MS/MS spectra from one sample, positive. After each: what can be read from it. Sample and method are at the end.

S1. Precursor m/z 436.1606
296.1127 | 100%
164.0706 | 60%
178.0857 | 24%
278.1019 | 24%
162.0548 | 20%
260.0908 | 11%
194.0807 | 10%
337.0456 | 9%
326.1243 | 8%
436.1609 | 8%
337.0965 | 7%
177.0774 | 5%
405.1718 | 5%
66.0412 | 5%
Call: Best ion formula, uncertain: C21H26NO9+. Retention time: 117 s.
Peak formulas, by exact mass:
- 162.0548 C9H8NO2+
- 164.0706 C9H10NO2+
- 178.0857 C10H12NO2+
- 194.0807 C10H12NO3+
- 260.0908 C14H14NO4+
- 278.1019 C14H16NO5+
- 296.1127 C14H18NO6+
- 326.1243 C15H20NO7+
- 436.1609 C21H26NO9+ precursor

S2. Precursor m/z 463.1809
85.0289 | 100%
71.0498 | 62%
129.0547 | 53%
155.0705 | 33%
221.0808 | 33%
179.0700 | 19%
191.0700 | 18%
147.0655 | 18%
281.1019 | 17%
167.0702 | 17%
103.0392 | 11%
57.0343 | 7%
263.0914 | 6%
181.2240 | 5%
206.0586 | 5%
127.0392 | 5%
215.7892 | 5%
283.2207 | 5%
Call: [M+H]+ of C20H30O12; probably Forsythoside E, CC1OC(OCC2OC(OCCc3ccc(O)c(O)c3)C(O)C(O)C2O)C(O)C(O)C1O or a near isomer. Likely class: Organooxygen compounds. Retention time: 208 s.
Peak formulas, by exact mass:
- 57.0343 C3H5O+
- 71.0498 C4H7O+
- 85.0289 C4H5O2+
- 103.0392 C4H7O3+
- 127.0392 C6H7O3+
- 129.0547 C6H9O3+
- 147.0655 C6H11O4+
- 155.0705 C8H11O3+
- 167.0702 C9H11O3+
- 179.0700 C10H11O3+
- 191.0700 C11H11O3+
- 221.0808 C12H13O4+
- 281.1019 C14H17O6+

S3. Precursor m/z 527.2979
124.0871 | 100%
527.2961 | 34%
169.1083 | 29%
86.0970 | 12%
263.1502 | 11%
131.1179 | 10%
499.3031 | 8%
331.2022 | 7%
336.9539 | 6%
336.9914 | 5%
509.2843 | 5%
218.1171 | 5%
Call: Likely formula C27H38N6O5 ([M+H]+, ion C27H39N6O5+). Retention time: 224 s.
Peak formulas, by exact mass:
- 86.0970 C5H12N+
- 124.0871 C6H10N3+
- 131.1179 C6H15N2O+
- 169.1083 C7H13N4O+
- 218.1171 C13H16NO2+
- 263.1502 C13H19N4O2+
- 331.2022 C19H27N2O3+
- 499.3031 C26H39N6O4+ (loss of CO)
- 527.2961 C27H39N6O5+ precursor

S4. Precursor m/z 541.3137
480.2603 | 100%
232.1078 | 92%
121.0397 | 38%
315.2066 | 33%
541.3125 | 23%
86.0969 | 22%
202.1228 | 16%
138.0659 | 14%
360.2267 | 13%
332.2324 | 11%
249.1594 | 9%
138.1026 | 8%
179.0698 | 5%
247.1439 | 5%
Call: Small ions: 138.1026 C7H12N3+, 138.0659 C6H8N3O+, 86.0969 C5H12N+. Often a marker: 86.0969 (leucine or isoleucine immonium); isomers are possible. Retention time: 255 s.

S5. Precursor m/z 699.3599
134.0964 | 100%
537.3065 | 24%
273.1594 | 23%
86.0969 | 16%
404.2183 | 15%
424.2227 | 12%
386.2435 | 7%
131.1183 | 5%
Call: Likely formula C36H50N4O10 ([M+H]+, ion C36H51N4O10+). Retention time: 261 s.
Peak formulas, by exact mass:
- 86.0969 C5H12N+
- 131.1183 C6H15N2O+
- 134.0964 C9H12N+
- 273.1594 C16H21N2O2+
- 386.2435 C22H32N3O3+
- 404.2183 C21H30N3O5+
- 424.2227 C24H30N3O4+

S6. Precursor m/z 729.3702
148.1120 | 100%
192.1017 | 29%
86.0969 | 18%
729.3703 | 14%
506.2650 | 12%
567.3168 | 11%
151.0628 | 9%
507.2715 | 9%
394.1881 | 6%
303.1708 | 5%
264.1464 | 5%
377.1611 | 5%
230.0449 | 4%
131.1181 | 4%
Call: Likely formula C37H52N4O11 ([M+H]+, ion C37H53N4O11+). Retention time: 263 s.
Peak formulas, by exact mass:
- 86.0969 C5H12N+
- 131.1181 C6H15N2O+
- 148.1120 C10H14N+
- 192.1017 C11H14NO2+
- 230.0449 C12H8NO4+
- 303.1708 C17H23N2O3+
- 394.1881 C20H28NO7+
- 506.2650 C29H36N3O5+
- 507.2715 C26H39N2O8+
- 729.3703 C37H53N4O11+ precursor

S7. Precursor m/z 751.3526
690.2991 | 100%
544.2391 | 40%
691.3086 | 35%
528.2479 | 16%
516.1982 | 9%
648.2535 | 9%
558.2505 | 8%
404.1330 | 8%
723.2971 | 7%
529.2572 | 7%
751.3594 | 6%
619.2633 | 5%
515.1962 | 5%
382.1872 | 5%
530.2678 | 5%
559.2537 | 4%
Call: Best ion formula, uncertain: C37H52N4NaO11+. Retention time: 271 s.
Peak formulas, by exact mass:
- 382.1872 C19H28NO7+
- 528.2479 C29H35N3NaO5+
- 648.2535 C32H39N3NaO10+
- 690.2991 C35H45N3NaO10+ (loss of C2H7NO)
- 751.3594 C37H52N4NaO11+ precursor

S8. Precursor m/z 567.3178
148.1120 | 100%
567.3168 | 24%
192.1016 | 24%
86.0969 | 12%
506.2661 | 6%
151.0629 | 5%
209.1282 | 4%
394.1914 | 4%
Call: Small ions: 148.1120 C10H14N+, 86.0969 C5H12N+. Retention time: 271 s.

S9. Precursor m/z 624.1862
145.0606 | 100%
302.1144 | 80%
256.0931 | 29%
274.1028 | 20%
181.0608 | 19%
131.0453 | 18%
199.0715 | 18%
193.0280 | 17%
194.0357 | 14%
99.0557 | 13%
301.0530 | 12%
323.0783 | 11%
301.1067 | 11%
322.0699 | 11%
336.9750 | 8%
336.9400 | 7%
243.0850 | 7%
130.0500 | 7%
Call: Small ions: 145.0606 C5H9N2O3+, 130.0500 C5H8NO3+, 99.0557 C4H7N2O+. Retention time: 273 s.

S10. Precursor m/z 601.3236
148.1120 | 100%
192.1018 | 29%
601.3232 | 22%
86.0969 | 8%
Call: Best ion formula, uncertain: C31H45N4O8+. Another ion of the same compound would help confirm this. Retention time: 275 s.
Peak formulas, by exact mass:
- 86.0969 C5H12N+
- 148.1120 C10H14N+
- 192.1018 C11H14NO2+
- 601.3232 C31H45N4O8+ precursor

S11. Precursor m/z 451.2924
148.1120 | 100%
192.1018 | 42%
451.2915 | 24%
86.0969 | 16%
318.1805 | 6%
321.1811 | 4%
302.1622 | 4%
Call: Ranked ion formulas (unconfirmed): C23H39N4O5+ (score 0.14, explains 100%). Small ions: 148.1120 C10H14N+, 86.0969 C5H12N+. Often a marker: 86.0969 (leucine or isoleucine immonium); isomers are possible. Retention time: 280 s.

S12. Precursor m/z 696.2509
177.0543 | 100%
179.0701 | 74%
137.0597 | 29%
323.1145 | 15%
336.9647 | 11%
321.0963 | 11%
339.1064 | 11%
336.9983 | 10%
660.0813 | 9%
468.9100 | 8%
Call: Best ion formula, uncertain: C32H42NO16+. Retention time: 280 s.
Peak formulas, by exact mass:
- 137.0597 C8H9O2+
- 177.0543 C10H9O3+
- 179.0701 C10H11O3+
- 321.0963 C16H17O7+
- 323.1145 C16H19O7+
- 339.1064 C16H19O8+

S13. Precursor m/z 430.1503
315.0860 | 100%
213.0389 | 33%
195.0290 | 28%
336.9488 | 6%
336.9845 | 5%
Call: Best ion formula, uncertain: C22H24NO8+. Retention time: 282 s.
Peak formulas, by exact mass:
- 195.0290 C9H7O5+
- 213.0389 C9H9O6+
- 315.0860 C17H15O6+

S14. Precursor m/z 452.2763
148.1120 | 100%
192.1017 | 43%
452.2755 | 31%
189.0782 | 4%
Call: Best ion formula, uncertain: C26H39NNaO4+. Another ion of the same compound would help confirm this. Retention time: 300 s.
Peak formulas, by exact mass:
- 148.1120 C10H14N+
- 192.1017 C11H14NO2+
- 452.2755 C26H39NNaO4+ precursor

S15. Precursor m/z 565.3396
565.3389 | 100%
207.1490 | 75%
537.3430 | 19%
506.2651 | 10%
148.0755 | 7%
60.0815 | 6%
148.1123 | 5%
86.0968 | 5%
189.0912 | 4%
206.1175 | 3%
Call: Losses from the precursor: C3H9N to 506.2651. Small ions: 148.1123 C10H14N+, 86.0968 C5H12N+, 60.0815 C3H10N+. Retention time: 303 s.

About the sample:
Organism or sample type: Encephalartos altensteinii
MS platform: Orbitrap Fusion
This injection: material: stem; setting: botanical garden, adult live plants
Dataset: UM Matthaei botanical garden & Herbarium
